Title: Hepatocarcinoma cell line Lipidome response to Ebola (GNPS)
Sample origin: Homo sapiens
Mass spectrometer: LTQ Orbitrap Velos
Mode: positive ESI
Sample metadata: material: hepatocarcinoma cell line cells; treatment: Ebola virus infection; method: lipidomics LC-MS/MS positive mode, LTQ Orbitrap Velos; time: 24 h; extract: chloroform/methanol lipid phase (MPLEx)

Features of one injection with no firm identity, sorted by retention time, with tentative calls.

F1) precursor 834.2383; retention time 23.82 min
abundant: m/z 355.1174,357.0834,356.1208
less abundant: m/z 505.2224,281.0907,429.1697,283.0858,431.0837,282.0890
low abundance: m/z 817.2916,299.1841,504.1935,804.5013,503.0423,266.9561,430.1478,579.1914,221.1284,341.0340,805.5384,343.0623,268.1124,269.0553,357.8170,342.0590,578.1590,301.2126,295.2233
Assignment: Reads as siloxane background ion. This scan alone may not settle the call. Confidence 0.93.

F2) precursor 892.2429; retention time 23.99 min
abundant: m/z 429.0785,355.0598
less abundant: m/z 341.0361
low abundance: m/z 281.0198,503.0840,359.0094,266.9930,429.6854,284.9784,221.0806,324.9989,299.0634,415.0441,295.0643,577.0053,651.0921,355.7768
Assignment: Reads as siloxane background ion. This scan alone may not settle the call. Confidence 0.93.

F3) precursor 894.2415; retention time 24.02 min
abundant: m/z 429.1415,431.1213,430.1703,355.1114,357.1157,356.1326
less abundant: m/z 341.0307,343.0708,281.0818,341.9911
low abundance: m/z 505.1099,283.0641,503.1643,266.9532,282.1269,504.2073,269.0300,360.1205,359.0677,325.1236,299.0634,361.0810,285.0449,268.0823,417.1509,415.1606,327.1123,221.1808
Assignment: Reads as siloxane background ion. This scan alone may not settle the call. Confidence 0.93.

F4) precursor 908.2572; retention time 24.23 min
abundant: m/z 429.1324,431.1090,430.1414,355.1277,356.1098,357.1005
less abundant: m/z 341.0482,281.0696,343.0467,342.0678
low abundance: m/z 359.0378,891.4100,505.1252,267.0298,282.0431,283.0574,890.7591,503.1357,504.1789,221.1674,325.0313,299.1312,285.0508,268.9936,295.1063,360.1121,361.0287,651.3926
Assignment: Reads as siloxane background ion. This scan alone may not settle the call. Confidence 0.93.

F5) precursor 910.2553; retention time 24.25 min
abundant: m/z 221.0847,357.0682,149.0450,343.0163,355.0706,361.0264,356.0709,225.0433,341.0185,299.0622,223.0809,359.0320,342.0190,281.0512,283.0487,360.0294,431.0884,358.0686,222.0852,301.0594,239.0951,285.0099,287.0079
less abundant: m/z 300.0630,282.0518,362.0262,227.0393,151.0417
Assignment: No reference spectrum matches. No formula scored well.

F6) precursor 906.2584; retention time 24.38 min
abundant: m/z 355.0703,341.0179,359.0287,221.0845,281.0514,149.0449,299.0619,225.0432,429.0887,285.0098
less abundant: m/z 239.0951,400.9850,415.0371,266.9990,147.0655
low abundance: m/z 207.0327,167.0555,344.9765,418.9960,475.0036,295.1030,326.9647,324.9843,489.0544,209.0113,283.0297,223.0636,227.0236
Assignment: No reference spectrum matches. No formula scored well. By mass alone: 149.0449 C5H9O5+, 147.0655 C6H11O4+.

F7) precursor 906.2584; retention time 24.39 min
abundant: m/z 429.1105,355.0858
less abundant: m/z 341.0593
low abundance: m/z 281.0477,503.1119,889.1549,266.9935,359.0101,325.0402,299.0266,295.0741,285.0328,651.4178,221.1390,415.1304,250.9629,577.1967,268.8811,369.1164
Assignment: Reads as siloxane background ion. This scan alone may not settle the call. Confidence 0.93.

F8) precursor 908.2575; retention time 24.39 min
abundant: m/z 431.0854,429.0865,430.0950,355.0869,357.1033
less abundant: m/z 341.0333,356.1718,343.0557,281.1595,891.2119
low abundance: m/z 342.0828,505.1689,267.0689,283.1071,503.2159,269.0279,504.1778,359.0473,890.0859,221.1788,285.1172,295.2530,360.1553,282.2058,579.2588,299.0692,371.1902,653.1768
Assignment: Reads as siloxane background ion. This scan alone may not settle the call. Confidence 0.93.

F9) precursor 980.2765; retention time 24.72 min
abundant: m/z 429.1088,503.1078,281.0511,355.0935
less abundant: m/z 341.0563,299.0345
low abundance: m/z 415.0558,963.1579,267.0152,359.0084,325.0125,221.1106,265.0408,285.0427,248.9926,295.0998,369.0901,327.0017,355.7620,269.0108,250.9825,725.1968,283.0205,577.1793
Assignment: Reads as siloxane background ion. This scan alone may not settle the call. Confidence 0.93.

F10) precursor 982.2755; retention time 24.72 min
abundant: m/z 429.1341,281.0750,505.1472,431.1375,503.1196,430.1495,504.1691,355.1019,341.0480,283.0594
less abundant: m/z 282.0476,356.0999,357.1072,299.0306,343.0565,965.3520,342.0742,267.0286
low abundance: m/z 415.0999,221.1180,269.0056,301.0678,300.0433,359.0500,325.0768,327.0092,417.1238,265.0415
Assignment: Reads as siloxane background ion. This scan alone may not settle the call. Confidence 0.93.

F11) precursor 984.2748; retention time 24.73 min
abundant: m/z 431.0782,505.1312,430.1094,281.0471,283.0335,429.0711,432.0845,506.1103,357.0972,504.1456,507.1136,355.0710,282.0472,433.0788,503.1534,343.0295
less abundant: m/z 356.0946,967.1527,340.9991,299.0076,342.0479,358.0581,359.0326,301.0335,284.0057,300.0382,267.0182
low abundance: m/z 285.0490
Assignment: Reads as siloxane background ion. This scan alone may not settle the call. Confidence 0.93.

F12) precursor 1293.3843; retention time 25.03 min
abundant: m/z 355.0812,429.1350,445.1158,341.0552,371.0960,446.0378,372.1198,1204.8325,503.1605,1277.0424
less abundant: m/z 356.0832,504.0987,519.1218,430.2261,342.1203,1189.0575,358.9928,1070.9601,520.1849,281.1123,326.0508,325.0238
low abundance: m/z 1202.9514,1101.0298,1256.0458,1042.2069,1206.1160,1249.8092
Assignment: Best ion formula, uncertain: C62H69O30+. Confidence 0.52.

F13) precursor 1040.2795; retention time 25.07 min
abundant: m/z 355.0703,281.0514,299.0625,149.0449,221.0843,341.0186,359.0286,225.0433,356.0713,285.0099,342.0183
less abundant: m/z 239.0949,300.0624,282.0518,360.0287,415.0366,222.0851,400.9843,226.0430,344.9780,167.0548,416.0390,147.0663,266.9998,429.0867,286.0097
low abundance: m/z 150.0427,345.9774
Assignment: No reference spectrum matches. No formula scored well. By mass alone: 149.0449 C5H9O5+, 147.0663 C7H7N4+.

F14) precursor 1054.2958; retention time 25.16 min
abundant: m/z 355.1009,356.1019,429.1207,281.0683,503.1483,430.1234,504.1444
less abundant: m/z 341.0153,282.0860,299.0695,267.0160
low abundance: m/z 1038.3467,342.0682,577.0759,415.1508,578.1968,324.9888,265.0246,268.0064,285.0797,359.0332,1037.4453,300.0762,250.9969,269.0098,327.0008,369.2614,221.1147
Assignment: Reads as siloxane background ion. This scan alone may not settle the call. Confidence 0.93.

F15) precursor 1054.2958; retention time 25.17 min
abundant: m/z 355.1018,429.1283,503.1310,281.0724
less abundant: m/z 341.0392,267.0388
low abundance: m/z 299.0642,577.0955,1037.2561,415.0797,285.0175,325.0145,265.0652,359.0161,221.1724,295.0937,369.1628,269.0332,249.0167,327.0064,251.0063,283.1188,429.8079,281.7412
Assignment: Reads as siloxane background ion. This scan alone may not settle the call. Confidence 0.93.

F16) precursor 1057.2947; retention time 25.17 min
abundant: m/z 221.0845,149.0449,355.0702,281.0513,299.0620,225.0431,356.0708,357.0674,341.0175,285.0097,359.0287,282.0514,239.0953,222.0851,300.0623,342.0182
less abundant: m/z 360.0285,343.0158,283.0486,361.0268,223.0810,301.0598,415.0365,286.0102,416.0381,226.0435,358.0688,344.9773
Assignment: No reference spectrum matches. No formula scored well. By mass alone: 149.0449 C5H9O5+.

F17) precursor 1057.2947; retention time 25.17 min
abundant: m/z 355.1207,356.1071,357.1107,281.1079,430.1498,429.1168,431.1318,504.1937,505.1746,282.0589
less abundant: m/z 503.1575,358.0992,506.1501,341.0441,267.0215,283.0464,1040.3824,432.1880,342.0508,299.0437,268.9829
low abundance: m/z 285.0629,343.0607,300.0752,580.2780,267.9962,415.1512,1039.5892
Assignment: Reads as siloxane background ion. This scan alone may not settle the call. Confidence 0.93.

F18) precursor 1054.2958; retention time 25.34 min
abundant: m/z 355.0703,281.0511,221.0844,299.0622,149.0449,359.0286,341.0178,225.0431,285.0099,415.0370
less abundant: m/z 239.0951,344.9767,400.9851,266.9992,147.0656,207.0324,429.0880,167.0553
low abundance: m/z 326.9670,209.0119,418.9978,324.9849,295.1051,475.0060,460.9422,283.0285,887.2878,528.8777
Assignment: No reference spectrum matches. No formula scored well. By mass alone: 149.0449 C5H9O5+, 147.0656 C6H11O4+.

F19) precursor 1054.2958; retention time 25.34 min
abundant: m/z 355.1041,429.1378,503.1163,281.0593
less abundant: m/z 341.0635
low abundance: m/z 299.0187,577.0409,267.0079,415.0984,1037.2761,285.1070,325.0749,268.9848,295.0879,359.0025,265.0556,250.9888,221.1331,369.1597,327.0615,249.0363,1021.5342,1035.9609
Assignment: Reads as siloxane background ion. This scan alone may not settle the call. Confidence 0.93.
